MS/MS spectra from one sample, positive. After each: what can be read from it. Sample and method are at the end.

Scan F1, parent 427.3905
91.0517 : 7, 112.9991 : 16, 119.0463 : 5, 309.2894 : 17 (C19H37N2O+),
313.2753 : 13 (C22H35N+•), 317.1719 : 8, 324.3257 : 100 (C21H42NO+), 325.3217 : 32 (C20H41N2O+),
326.3328 : 7, 336.1847 : 7
Interpretation: [M+H]+ of C25H50N2O3; a weak lead is carboxymethyl-dimethyl-[3-(octadecanoylamino)propyl]azanium, CCCCCCCCCCCCCCCCCC(=O)NCCC[N+](C)(C)CC(=O)[O-] or something close to it. A better scan would help confirm this. Retention time: 510 s.
Candidates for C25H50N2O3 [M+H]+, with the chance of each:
carboxymethyl-dimethyl-[3-(octadecanoylamino)propyl]azanium, CCCCCCCCCCCCCCCCCC(=O)NCCC[N+](C)(C)CC(=O)[O-], p=56%
other, p=44%

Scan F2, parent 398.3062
93.0696 : 9 (C7H9+), 95.0817 : 5, 103.0451 : 5, 115.9618 : 7,
116.9718 : 7, 121.0636 : 100 (C8H9O+), 121.1023 : 6, 122.0685 : 16,
133.9729 : 18, 151.9820 : 5, 168.9888 : 5, 265.9504 : 5,
288.9316 : 6, 299.1119 : 6, 371.9698 : 6, 373.9628 : 6,
393.9737 : 8, 395.9684 : 5
Interpretation: Ion formula probably C26H40NO2+. Retention time: 561 s.

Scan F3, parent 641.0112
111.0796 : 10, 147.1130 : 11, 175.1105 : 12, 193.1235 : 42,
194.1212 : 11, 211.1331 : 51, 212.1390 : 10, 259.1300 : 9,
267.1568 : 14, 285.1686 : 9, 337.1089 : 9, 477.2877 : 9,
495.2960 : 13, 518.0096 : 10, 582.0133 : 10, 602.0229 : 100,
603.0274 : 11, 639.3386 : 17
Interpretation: No annotation. Retention time: 219 s.

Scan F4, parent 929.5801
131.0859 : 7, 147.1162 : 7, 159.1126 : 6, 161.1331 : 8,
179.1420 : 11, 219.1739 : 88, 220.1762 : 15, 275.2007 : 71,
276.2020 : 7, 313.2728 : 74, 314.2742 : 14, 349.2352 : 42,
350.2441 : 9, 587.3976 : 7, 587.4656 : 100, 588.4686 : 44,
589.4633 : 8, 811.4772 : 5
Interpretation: Small ions: 147.1162 C11H15+, 131.0859 C10H11+. Retention time: 751 s.

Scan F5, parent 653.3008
475.2146 : 5, 503.2058 : 5, 519.2444 : 5 (C30H35N2O6+), 520.2368 : 5 (C36H30N3O+),
533.2443 : 5 (C34H33N2O4+), 547.2260 : 5, 559.2321 : 20 (C34H31N4O4+), 560.2339 : 12 (C31H34N3O7+),
561.2533 : 100, 562.2466 : 47 (C35H34N2O5+•), 563.2552 : 12, 587.2275 : 11 (C35H31N4O5+),
588.2328 : 5, 589.2432 : 7 (C35H33N4O5+), 590.2526 : 7, 621.2690 : 49 (C36H37N4O6+),
622.2700 : 15, 651.2949 : 5
Interpretation: C37H41N4O7+; most likely C37H40N4O7 as [M+H]+. No structure assigned. Class: Tetrapyrroles and derivatives. Retention time: 701 s.
Candidates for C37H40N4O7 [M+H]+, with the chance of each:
C=Cc1c2[nH]c(c1C)C=C1N=C(C(=C(O)C(=O)OC)C3=NC(=CC4=NC(=C2)C(C)=C4CC)C(C)=C3C(=O)OC)C(CCC(=O)OC)C1C, p=14%
C=Cc1c(C)c2cc3nc(c4c5nc(cc6[nH]c(cc1[nH]2)c(C)c6CC)C(C)=C5C(=O)OC4(OC)C(=O)OC)C(CCC(=O)OC)C3C, p=9%
C=CC1=C(C)C2=NC1=Cc1[nH]c(c(CC)c1C)C=C1N=C(C(C(=O)OC)=C1C)C(C(=O)OC)=C1N=C(C2=CO)C(C)C1CCC(=O)OC, p=8%
other, p=69%

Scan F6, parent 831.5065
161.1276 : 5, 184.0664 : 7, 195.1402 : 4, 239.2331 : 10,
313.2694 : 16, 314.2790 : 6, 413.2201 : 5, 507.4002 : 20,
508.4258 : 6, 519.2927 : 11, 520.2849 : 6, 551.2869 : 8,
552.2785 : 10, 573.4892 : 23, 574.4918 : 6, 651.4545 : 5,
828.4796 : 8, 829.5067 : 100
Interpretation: Ion formula probably C43H76O13P+. Retention time: 681 s.

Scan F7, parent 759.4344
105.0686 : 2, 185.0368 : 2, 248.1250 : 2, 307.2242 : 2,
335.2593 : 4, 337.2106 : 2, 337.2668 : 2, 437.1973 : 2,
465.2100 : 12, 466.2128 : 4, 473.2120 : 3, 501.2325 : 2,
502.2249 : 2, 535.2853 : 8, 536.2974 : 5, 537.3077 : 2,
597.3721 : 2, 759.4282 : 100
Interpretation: Losses from the precursor: C6H10O5 to 597.3721. Retention time: 471 s.

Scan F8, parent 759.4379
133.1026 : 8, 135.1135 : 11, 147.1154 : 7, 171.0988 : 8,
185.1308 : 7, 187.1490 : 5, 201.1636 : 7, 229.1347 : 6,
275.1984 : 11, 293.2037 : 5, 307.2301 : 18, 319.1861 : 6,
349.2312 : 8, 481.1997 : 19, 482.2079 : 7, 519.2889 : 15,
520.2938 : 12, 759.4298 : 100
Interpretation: No annotation. Retention time: 579 s.

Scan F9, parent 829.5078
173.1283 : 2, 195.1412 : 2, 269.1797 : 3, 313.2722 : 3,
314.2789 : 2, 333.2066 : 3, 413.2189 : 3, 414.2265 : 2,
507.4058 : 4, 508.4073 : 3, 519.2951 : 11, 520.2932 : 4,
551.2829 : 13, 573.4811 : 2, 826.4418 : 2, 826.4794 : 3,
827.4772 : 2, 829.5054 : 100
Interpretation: No annotation. Retention time: 680 s.

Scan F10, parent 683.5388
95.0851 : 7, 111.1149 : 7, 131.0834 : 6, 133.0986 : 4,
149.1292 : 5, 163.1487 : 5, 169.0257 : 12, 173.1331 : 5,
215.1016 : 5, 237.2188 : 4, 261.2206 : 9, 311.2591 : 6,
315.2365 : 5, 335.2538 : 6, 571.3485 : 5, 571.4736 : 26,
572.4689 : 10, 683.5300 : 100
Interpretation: Small ions: 173.1331 C13H17+, 95.0851 C7H11+. Retention time: 951 s.

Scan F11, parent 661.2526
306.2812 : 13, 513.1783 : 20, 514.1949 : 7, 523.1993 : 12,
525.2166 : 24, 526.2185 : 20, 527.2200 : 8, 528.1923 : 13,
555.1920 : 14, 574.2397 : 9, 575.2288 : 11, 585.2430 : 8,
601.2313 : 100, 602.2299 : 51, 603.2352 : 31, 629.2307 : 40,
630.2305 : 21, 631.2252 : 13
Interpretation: No confident match or formula. Retention time: 530 s.

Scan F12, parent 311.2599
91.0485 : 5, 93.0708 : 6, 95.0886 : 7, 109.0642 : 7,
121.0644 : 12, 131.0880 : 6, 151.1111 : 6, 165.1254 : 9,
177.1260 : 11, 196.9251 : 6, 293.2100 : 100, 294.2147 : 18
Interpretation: Ion formula probably C19H35O3+. The call may need more than this one scan. Much of the strong signal is not assigned to this ion. Retention time: 392 s.

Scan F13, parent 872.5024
114.0968 : 2, 145.0461 : 3, 159.1164 : 2 (C12H15+), 163.0463 : 2,
168.1334 : 2, 255.2101 : 9 (C19H27+), 273.2227 : 3, 303.0494 : 10 (C15H11O7+),
304.0502 : 2, 383.3306 : 5 (C27H43O+), 416.3504 : 3 (C27H46NO2+), 417.3457 : 2,
586.2161 : 2, 622.0269 : 3, 854.4836 : 3 (C44H72NO15+), 855.4857 : 2,
870.5081 : 2, 872.4975 : 100 (precursor)
Interpretation: Ion formula probably C44H74NO16+. Class: Steroids and steroid derivatives. Retention time: 175 s.

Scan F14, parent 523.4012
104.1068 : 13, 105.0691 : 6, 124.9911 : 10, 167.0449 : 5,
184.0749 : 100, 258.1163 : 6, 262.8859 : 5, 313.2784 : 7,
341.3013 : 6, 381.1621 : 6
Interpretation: Small ions: 105.0691 C8H9+, 104.1068 C5H14NO+. Retention time: 515 s.

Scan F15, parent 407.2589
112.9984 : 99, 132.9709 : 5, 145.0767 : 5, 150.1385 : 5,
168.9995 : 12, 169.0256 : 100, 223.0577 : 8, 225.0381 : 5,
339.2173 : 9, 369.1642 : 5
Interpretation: Composition C20H40O6P+; not identified further. Another ion of the same compound would help confirm this. Retention time: 490 s.

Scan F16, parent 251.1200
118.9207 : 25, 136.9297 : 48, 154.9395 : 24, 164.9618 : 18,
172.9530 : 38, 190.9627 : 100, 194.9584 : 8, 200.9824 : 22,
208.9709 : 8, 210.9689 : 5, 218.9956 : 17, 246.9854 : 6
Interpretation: Likely inorganic or metal-containing ion. Retention time: 469 s.

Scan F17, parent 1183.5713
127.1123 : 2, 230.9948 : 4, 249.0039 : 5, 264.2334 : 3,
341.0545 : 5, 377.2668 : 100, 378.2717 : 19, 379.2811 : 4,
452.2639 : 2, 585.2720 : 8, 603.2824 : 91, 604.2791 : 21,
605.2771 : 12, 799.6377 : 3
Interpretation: Composition C54H96NaO22S2+; not identified further. Another ion of the same compound would help confirm this. Much of the strong signal is not assigned to this ion. Retention time: 382 s.

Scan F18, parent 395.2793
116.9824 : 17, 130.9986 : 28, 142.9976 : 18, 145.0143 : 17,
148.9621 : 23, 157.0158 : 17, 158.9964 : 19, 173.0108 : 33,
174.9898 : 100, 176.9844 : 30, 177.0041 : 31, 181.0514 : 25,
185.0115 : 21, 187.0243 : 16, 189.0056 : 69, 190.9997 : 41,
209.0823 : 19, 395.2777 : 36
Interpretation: Small ions: 142.9976 C5H3O5+. Retention time: 696 s.

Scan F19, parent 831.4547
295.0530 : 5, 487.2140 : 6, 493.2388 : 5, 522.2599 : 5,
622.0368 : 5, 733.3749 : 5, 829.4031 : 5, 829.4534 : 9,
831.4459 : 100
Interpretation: Ion formula probably C43H68NaO14+. Retention time: 441 s.

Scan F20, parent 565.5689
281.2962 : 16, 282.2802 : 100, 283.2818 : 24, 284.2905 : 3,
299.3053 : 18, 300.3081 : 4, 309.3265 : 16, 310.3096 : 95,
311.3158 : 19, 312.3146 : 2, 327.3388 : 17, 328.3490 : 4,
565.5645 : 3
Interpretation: Composition C36H73N2O2+; not identified further. A better scan would help confirm this. Retention time: 901 s.

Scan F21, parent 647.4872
109.0898 : 25, 147.1147 : 73, 291.1188 : 38 (C14H20NaO5+), 315.1916 : 28 (C18H28NaO3+),
335.2169 : 95 (C18H32NaO4+), 347.1723 : 75, 385.2169 : 30 (C18H34NaO7+), 391.2476 : 42,
441.2895 : 100, 442.2891 : 54, 535.3618 : 27 (C29H52NaO7+)
Interpretation: Ion formula probably C37H68NaO7+. A better scan would help confirm this. Retention time: 903 s.

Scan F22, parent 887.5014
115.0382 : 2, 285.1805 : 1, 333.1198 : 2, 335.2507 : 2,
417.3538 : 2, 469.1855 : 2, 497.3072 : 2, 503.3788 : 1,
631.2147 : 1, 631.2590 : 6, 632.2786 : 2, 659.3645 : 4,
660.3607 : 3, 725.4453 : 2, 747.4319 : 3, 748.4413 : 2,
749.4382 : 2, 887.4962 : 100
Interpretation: Losses from the precursor: C6H10O5 to 725.4453. Small ions: 115.0382 C5H7O3+. Retention time: 513 s.

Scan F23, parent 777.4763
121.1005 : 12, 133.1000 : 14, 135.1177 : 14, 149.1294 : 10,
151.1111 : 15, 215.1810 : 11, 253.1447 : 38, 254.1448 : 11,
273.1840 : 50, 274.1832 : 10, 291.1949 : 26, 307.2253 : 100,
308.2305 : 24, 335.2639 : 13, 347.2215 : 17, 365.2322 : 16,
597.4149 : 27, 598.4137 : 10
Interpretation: Small ions: 133.1000 C10H13+, 121.1005 C9H13+. Retention time: 673 s.

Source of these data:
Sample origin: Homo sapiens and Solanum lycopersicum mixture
Instrument: maXis
Extract: 70/30 methanol/water, SPE Oasis HLB
Material: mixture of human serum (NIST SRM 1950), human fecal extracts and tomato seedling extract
Serum percent: 0
Project: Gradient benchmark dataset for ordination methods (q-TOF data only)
